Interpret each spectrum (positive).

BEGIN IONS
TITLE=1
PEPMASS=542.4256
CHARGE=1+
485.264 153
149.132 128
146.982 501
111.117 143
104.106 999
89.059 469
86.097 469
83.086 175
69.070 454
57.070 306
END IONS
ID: Ion formula probably C27H60NO9+. A better scan would help confirm this. tR 578 s.
Peaks:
  57.070 = C4H9+
  69.070 = C5H9+
  83.086 = C6H11+
  89.059 = C4H9O2+
  111.117 = C8H15+
  149.132 = C11H17+

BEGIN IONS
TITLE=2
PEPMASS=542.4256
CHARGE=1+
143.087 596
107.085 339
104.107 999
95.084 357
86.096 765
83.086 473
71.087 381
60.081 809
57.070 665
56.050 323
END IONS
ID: Ion formula probably C27H60NO9+. A better scan would help confirm this. tR 578 s.
Peaks:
  57.070 = C4H9+
  83.086 = C6H11+
  107.085 = C8H11+

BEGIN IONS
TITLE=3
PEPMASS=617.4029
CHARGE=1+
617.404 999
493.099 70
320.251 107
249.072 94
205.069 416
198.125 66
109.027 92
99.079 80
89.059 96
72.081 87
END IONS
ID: By mass alone: 72.081 C4H10N+. tR 581 s.

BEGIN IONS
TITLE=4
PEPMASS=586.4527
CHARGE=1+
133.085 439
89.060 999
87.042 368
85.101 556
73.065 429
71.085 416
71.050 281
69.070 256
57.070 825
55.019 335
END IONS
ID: C29H64NO10+; most likely C29H60O10 as [M+NH4]+. No structure assigned. tR 580 s.
Chance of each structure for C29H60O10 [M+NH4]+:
  CCCCCCCCCCCOCCOCCOCCOCCOCCOCCOCCOCCOCCO 0.38
  something else 0.62
Peaks:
  55.019 = C3H3O+
  57.070 = C4H9+
  69.070 = C5H9+
  71.085 = C5H11+
  73.065 = C4H9O+
  85.101 = C6H13+
  89.060 = C4H9O2+
  133.085 = C6H13O3+

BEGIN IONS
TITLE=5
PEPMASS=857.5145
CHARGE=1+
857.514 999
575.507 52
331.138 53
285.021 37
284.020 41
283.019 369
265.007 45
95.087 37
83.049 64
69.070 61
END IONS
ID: C43H79NaO13P+; most likely C43H79O13P as [M+Na]+. No structure assigned. tR 583 s.
Peaks:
  69.070 = C5H9+
  83.049 = C5H7O+
  283.019 = C6H13NaO9P+
  331.138 = C15H23O8+
  857.514 = precursor

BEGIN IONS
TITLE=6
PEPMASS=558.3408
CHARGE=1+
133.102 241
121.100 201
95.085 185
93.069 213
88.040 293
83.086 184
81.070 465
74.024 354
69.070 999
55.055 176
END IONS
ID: By mass alone: 83.086 C6H11+, 81.070 C6H9+, 74.024 C2H4NO2+, 69.070 C5H9+, 55.055 C4H7+. tR 580 s.

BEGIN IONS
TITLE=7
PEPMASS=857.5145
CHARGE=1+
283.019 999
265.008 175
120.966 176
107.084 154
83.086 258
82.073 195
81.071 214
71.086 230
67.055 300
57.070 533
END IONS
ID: Ion formula probably C43H79NaO13P+. Class: Glycerophospholipids. tR 579 s.
Peaks:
  57.070 = C4H9+
  71.086 = C5H11+
  83.086 = C6H11+
  265.008 = C6H11NaO8P+
  283.019 = C6H13NaO9P+

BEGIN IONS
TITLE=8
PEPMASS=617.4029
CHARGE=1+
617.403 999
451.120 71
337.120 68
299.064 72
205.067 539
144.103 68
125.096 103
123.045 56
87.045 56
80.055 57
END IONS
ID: By mass alone: 125.096 C8H13O+. tR 579 s.

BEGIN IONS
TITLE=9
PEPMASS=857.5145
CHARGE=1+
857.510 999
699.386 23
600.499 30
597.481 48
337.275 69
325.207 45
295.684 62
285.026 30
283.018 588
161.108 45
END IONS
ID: Ion formula probably C43H79NaO13P+. tR 579 s.

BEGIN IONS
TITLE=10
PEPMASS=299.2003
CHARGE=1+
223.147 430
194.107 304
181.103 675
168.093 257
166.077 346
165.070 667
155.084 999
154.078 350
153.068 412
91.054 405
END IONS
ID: Composition C20H27O2+; not identified further. A better scan would help confirm this. tR 582 s.

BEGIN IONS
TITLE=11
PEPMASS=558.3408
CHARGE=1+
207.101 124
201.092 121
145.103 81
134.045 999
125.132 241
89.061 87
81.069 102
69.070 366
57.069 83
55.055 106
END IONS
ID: By mass alone: 69.070 C5H9+. tR 580 s.

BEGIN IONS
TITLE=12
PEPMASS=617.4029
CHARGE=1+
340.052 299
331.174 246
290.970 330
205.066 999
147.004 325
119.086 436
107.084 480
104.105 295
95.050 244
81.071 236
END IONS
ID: By mass alone: 95.050 C6H7O+. tR 580 s.

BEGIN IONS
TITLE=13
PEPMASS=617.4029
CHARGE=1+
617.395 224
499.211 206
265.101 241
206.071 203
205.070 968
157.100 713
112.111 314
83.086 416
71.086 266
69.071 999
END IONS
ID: By mass alone: 83.086 C6H11+, 71.086 C5H11+. tR 582 s.

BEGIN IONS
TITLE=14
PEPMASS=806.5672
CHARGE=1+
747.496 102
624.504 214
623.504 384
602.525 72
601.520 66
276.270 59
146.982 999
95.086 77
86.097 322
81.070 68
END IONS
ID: C44H82NNaO8P+; most likely C44H82NO8P as [M+Na]+. No structure assigned. Class: Glycerophospholipids. tR 581 s.
Peaks:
  81.070 = C6H9+
  86.097 = C5H12N+
  95.086 = C7H11+
  146.982 = C2H5NaO4P+
  601.520 = C39H69O4+
  623.504 = C41H67O4+ (loss of C3H15NNaO4P)
  747.496 = C41H73NaO8P+ (loss of C3H9N)

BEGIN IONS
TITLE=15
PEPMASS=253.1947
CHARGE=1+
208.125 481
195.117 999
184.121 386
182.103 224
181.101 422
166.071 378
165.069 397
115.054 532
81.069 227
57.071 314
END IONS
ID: Ion formula probably C19H25+. tR 583 s.

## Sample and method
Organism: Tolypocladium inflatum
Instrument: 6545 Q-TOF LC/MS
Preparation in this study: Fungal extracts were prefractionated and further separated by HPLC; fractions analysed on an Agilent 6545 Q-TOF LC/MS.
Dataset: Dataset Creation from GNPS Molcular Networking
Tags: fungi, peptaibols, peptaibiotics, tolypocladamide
